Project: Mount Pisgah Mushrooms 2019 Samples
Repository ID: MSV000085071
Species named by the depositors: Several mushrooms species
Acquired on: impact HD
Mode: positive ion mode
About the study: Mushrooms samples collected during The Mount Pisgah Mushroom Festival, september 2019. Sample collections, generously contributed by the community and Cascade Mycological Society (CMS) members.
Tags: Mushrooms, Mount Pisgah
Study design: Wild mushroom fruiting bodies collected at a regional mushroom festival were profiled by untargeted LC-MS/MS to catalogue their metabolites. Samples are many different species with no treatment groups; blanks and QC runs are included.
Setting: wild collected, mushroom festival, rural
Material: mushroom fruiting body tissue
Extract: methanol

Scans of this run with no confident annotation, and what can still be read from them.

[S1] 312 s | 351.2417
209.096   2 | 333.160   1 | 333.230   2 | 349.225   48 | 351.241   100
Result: Tentative composition C23H31N2O+. This scan alone may not settle the call.

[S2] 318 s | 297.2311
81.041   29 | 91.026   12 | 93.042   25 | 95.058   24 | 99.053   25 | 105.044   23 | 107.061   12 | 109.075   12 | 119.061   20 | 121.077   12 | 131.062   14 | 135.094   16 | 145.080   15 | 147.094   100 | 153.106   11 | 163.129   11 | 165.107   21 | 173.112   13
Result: Small ions: 119.061 C7H7N2+, 107.061 C6H7N2+.

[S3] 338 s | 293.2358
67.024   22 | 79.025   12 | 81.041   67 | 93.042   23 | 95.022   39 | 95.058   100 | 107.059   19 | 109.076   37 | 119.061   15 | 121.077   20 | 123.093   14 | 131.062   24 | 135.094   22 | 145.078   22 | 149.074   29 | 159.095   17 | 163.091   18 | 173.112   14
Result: Not annotated.

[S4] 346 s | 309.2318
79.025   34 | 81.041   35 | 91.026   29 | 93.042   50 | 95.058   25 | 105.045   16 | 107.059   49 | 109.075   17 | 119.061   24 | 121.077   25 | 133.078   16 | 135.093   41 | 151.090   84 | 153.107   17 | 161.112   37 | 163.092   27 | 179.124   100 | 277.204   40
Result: Precursor loses CH4O to 277.204. Small ions: 109.075 C6H9N2+, 105.045 C6H5N2+.

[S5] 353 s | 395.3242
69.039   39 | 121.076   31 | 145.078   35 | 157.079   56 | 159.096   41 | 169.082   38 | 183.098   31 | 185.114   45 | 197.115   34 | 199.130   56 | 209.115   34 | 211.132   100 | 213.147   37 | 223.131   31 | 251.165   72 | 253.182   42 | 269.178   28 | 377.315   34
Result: Small ions: 121.076 C7H9N2+.

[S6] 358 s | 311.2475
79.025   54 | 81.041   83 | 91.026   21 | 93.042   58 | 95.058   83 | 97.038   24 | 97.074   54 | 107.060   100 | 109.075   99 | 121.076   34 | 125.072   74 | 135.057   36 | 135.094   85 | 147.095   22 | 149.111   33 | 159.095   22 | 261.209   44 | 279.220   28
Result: Precursor loses CH4O to 279.220. Small ions: 121.076 C7H9N2+, 109.075 C6H9N2+, 107.060 C6H7N2+.

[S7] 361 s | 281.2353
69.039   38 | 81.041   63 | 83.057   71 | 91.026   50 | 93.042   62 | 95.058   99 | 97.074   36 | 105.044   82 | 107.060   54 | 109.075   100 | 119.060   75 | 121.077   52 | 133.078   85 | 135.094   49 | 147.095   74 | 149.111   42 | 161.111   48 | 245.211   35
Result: No confident match or formula.

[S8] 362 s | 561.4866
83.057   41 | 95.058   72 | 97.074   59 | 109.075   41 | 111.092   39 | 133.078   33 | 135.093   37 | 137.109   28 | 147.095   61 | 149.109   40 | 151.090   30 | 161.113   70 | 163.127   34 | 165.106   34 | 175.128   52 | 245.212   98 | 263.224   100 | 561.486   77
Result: Small ions: 111.092 C6H11N2+.

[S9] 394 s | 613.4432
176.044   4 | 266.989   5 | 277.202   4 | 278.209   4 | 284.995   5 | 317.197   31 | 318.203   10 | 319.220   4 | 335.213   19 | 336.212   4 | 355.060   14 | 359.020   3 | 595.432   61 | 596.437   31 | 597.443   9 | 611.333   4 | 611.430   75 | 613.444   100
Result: Tentative composition C36H62NaO6+. This scan alone may not settle the call.

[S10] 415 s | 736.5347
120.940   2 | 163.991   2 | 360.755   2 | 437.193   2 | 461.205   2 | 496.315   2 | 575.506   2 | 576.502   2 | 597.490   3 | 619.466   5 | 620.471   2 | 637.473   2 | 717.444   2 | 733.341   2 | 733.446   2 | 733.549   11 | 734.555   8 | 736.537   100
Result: Tentative composition C40H75NNaO9+. This ion alone may not settle the call.

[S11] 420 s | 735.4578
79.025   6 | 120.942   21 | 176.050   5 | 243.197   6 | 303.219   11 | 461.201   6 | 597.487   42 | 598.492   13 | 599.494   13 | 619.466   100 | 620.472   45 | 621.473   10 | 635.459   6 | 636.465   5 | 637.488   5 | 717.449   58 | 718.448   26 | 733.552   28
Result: Tentative composition C39H69NaO9P+. This scan alone may not settle the call.

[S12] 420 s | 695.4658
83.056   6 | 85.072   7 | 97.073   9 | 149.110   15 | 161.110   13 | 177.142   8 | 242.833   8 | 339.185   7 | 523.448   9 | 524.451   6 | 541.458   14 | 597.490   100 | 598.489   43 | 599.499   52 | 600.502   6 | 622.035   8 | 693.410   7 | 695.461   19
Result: The ion is C37H69NaO8P+. This scan alone may not settle the call.

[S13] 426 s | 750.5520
320.245   1 (C16H34NO5+) | 496.321   1 | 588.494   1 (C35H67NNaO4+) | 750.552   100 (C41H77NNaO9+ (precursor))
Result: The ion is C41H77NNaO9+. Class: Sphingolipids. Confidence 0.92.

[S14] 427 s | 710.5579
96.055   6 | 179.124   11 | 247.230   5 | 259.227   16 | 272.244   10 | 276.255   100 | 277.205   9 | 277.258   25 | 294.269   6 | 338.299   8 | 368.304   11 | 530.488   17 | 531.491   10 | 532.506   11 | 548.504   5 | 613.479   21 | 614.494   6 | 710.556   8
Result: Tentative composition C41H76NO8+. This scan alone may not settle the call.

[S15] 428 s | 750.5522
320.245   1 | 496.322   1 (C25H47NNaO7+) | 750.552   100 (C41H77NNaO9+ (precursor))
Result: C41H77NNaO9+; most likely C41H77NO9 as [M+Na]+. No structure assigned. Class: Sphingolipids. This scan alone may not settle the call. Confidence 0.81.

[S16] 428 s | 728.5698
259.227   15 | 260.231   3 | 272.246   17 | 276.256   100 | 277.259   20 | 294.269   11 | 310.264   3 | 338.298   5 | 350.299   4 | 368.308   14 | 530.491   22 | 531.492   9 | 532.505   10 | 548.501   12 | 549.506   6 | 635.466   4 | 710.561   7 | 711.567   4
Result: Tentative composition C41H78NO9+. This scan alone may not settle the call. Much of the strong signal is not assigned to this ion.

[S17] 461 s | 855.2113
184.961   3 | 192.992   3 | 299.050   4 | 307.178   3 | 355.059   2 | 356.056   2 | 357.058   3 (C16H14NaO8+) | 855.210   100 (C42H40NaO18+ (precursor))
Result: Tentative composition C42H40NaO18+. This scan alone may not settle the call. Confidence 0.81.

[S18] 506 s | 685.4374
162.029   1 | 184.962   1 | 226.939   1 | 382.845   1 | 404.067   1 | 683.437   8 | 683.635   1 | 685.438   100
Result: The ion is C42H63NaO4P+. This ion alone may not settle the call.

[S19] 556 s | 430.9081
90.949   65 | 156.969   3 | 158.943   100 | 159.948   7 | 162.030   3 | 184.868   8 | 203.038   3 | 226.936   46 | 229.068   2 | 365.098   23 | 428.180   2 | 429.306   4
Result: Reads as inorganic or metal-containing ion. Confidence 0.80.

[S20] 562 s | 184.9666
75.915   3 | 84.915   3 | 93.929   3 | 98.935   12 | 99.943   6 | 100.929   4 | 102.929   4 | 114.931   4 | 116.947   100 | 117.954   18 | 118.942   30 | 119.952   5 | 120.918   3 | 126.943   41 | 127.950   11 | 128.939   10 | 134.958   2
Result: Reads as inorganic or metal-containing ion. Confidence 0.80.
